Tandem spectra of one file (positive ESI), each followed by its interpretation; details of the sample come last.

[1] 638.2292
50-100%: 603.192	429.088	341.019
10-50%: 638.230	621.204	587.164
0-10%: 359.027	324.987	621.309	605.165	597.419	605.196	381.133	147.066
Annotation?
Likely siloxane background ion. Estimated probability 0.95. RT 4.6 min.

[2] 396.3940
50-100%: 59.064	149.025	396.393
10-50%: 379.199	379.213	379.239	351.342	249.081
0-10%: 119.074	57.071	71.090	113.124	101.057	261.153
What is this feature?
Best ion formula, uncertain: C24H50N3O+. Another ion of the same compound would help confirm this. RT 4.6 min.

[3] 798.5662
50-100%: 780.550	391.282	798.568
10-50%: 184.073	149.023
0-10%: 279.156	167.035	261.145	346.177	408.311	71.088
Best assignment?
C44H81NO9P+; most likely C44H80NO9P as [M+H]+. No structure assigned. Estimated probability 0.90. RT 4.6 min.
Assigned peaks: 149.023: C8H5O3+; 184.073: C5H15NO4P+; 391.282: C24H39O4+; 780.550: C44H79NO8P+ loss of H2O; 798.568: precursor

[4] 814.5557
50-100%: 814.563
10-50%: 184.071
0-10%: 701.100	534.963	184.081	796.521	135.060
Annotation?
Best ion formula, uncertain: C44H81NO10P+. RT 4.6 min.

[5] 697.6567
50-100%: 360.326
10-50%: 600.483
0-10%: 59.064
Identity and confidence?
Best ion formula, uncertain: C44H86N2NaO2+. Estimated probability 0.55. RT 4.6 min.
Assigned peaks: 360.326: C24H42NO+

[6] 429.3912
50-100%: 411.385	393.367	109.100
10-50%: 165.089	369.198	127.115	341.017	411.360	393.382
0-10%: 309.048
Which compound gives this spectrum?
Best ion formula, uncertain: C26H53O4+. Another ion of the same compound would help confirm this. RT 4.7 min.

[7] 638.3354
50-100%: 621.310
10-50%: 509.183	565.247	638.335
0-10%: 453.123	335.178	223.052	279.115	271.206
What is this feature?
Best ion formula, uncertain: C33H54NO7P2+. Estimated probability 0.59. RT 4.7 min.
Ranked candidates for C33H50O7P2 [M+NH4]+: CC(C)(C)c1ccc(OP2OCC3(CO2)COP(=O)(Oc2ccc(C(C)(C)C)cc2C(C)(C)C)OC3)c(C(C)(C)C)c1 (0.39); none of these (0.61)
Assigned peaks: 453.123: C21H27O7P2+ loss of C12H27N; 509.183: C25H35O7P2+ loss of C8H19N; 565.247: C29H43O7P2+ loss of C4H11N; 621.310: C33H51O7P2+ loss of NH3; 638.335: precursor

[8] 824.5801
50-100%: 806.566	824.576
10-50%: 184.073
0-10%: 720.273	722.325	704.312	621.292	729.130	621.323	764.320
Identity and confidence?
Best ion formula, uncertain: C46H83NO9P+. Estimated probability 0.59. RT 4.7 min.
Assigned peaks: 184.073: C5H15NO4P+; 806.566: C46H81NO8P+ loss of H2O; 824.576: precursor

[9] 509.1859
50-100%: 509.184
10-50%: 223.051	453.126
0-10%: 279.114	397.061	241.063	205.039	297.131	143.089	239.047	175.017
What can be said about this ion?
Likely metal adduct ion. Estimated probability 0.66. RT 4.8 min.

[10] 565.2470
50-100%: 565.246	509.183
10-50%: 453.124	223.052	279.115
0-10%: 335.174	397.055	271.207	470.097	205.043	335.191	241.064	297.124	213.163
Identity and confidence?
Best ion formula, uncertain: C29H43O7P2+. Estimated probability 0.58. RT 4.8 min.
Assigned peaks: 223.052: C11H12O3P+; 271.207: C19H27O+; 335.174: C12H33O6P2+; 453.124: C21H27O7P2+ loss of C8H16; 509.183: C25H35O7P2+ loss of C4H8; 565.246: precursor

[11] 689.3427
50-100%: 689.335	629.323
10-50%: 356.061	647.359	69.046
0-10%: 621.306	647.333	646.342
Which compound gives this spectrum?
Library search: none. No formula scored well. Mass differences fit C2H2O to 647.333, C2H4O2 to 629.323. RT 4.8 min.

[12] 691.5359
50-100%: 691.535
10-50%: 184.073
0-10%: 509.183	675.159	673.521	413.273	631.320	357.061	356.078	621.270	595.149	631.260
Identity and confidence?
Probably SM 32:1;O3, C37H75N2O7P, as [M+H]+. Estimated probability 0.83. RT 4.9 min.
Assigned peaks: 184.073: C5H15NO4P+; 691.535: precursor

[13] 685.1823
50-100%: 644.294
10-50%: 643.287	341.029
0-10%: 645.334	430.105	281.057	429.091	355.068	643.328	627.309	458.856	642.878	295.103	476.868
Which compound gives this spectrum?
Likely siloxane background ion. A better scan would help confirm this. Estimated probability 0.80. RT 4.9 min.

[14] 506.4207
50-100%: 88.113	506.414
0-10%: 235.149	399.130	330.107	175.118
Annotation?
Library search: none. Ranked ion formulas (unconfirmed): C31H56NO4+, score 0.59. If right, neutral C31H55NO4, [M+H]+. Under C31H56NO4+: peaks explained: 235.149 C18H19+, 88.113 C5H14N+. RT 5.0 min.

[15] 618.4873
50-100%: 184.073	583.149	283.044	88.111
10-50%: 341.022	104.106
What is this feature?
Best ion formula, uncertain: C34H69NO6P+. A better scan would help confirm this. RT 5.0 min.

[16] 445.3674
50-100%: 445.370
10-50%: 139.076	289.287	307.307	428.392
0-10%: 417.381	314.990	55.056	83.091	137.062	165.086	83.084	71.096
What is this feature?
Best ion formula, uncertain: C29H49O3+. RT 5.0 min.

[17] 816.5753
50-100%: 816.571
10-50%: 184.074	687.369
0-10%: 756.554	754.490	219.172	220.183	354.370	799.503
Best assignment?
Tentatively the lipid PC 36:3;O2 (C44H82NO10P, [M+H]+). RT 5.1 min.

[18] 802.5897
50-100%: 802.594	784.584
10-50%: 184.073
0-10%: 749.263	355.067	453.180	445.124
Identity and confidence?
Tentatively the lipid PC 36:2;O (C44H84NO9P, [M+H]+). A better scan would help confirm this. Estimated probability 0.69. RT 5.2 min.
Assigned peaks: 184.073: C5H15NO4P+; 784.584: C44H83NO8P+ loss of H2O; 802.594: precursor

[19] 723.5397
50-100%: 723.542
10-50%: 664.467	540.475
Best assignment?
Tentatively the lipid SM 34:2;O2 (C39H77N2O6P, [M+Na]+). Estimated probability 0.55. RT 5.3 min.
Assigned peaks: 664.467: C36H68NNaO6P+ loss of C3H9N; 723.542: precursor

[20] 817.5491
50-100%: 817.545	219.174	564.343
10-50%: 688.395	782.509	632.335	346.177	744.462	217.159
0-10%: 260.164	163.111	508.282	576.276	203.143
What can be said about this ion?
C48H73N4O7+; most likely C48H69N3O7 as [M+NH4]+. No structure assigned. Estimated probability 0.74. RT 5.3 min.
Ranked candidates for C48H69N3O7 [M+NH4]+: CC(C)(C)c1cc(Cn2c(=O)n(Cc3cc(C(C)(C)C)c(O)c(C(C)(C)C)c3)c(=O)n(C(O)c3cc(C(C)(C)C)c(O)c(C(C)(C)C)c3)c2=O)cc(C(C)(C)C)c1O (in silico) (0.12); CC(C)(C)c1cc(Cn2c(=O)n(Cc3cc(C(C)(C)C)c(O)c(C(C)(C)C)c3)c(=O)n(Cc3cc(C(C)(C)C)c(O)c(C(C)(C)CO)c3)c2=O)cc(C(C)(C)C)c1O (in silico) (0.04); none of these (0.84)
Assigned peaks: 217.159: C15H21O+; 219.174: C15H23O+; 260.164: C16H22NO2+; 346.177: C18H24N3O4+; 564.343: C33H46N3O5+; 632.335: C36H46N3O7+ loss of C12H27N; 688.395: C40H54N3O7+ loss of C8H19N; 782.509: C48H68N3O6+ loss of H2O + NH3; 817.545: precursor

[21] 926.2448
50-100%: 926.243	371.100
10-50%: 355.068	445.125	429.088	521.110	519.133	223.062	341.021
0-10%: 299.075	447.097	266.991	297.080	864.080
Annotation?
Likely siloxane background ion. Estimated probability 0.95. RT 5.4 min.

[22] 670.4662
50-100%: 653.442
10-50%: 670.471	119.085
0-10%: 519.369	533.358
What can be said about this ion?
C40H64NO7+; most likely C40H60O7 as [M+NH4]+. No structure assigned. Estimated probability 0.79. RT 5.5 min.
Ranked candidates for C40H60O7 [M+NH4]+: CCCCCCCCCCCCCCCCCC(=O)OCC(O)C1OC(c2ccc(C)cc2)OC2COC(c3ccc(C)cc3)OC21 (0.30); CCCCCCCCCCCCCCCCCC(=O)OCC(O)C1OC(c2ccc(C)c(C)c2)OC2COC(c3ccccc3)OC21 (in silico) (0.03); CCCCCCCCCCCCCCCC(=O)OCC(O)C1OC(c2ccc(CC)cc2)OC2COC(c3ccc(CC)cc3)OC21 (in silico) (0.03); none of these (0.64)
Assigned peaks: 119.085: C9H11+; 653.442: C40H61O7+ loss of NH3; 670.471: precursor

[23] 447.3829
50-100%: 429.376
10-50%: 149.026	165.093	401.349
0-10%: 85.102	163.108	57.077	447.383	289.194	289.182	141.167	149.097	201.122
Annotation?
Best ion formula, uncertain: C29H51O3+. Another ion of the same compound would help confirm this. RT 5.5 min.

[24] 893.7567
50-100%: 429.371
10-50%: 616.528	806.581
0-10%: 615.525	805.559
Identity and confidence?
Best ion formula, uncertain: C58H101O6+. Estimated probability 0.67. RT 5.6 min.
Assigned peaks: 429.371: C29H49O2+

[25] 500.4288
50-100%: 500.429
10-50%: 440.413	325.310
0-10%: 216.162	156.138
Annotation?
Best ion formula, uncertain: C29H58NO5+. A better scan would help confirm this. RT 5.6 min.

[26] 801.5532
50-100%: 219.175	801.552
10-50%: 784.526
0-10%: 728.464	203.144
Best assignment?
Tentatively Irganox 3114, CC(C)(C)c1cc(Cn2c(=O)n(Cc3cc(C(C)(C)C)c(O)c(C(C)(C)C)c3)c(=O)n(Cc3cc(C(C)(C)C)c(O)c(C(C)(C)C)c3)c2=O)cc(C(C)(C)C)c1O (C48H69N3O6, [M+NH4]+). Estimated probability 0.65. RT 5.7 min.
Ranked candidates for C48H69N3O6 [M+NH4]+: Irganox 3114, CC(C)(C)c1cc(Cn2c(=O)n(Cc3cc(C(C)(C)C)c(O)c(C(C)(C)C)c3)c(=O)n(Cc3cc(C(C)(C)C)c(O)c(C(C)(C)C)c3)c2=O)cc(C(C)(C)C)c1O (0.65); none of these (0.35)
Assigned peaks: 219.175: C15H23O+; 784.526: C48H70N3O6+ loss of NH3; 801.552: precursor

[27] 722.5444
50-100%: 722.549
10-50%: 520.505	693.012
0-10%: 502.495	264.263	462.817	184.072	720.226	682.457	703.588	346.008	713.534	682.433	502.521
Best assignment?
Best ion formula, uncertain: C40H78NNaO6P+. Another ion of the same compound would help confirm this. Estimated probability 0.78. RT 5.8 min.
Assigned peaks: 520.505: C32H67NNaO2+; 722.549: precursor

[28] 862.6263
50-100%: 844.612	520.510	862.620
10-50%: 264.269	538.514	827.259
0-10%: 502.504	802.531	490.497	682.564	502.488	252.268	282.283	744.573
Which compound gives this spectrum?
Tentatively the lipid Hex2Cer 34:1;O2 (C46H87NO13, [M+H]+). Estimated probability 0.66. RT 5.9 min.
Assigned peaks: 264.269: C18H34N+; 490.497: C33H64NO+; 520.510: C34H66NO2+; 682.564: C40H76NO7+ loss of C6H12O6; 844.612: C46H86NO12+ loss of H2O; 862.620: precursor

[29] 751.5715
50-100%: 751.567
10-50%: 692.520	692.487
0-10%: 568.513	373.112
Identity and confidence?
C41H81N2NaO6P+; most likely C41H81N2O6P as [M+Na]+. No structure assigned. Estimated probability 0.82. RT 6.1 min.

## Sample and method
Sample: run type: pooled QC
Title: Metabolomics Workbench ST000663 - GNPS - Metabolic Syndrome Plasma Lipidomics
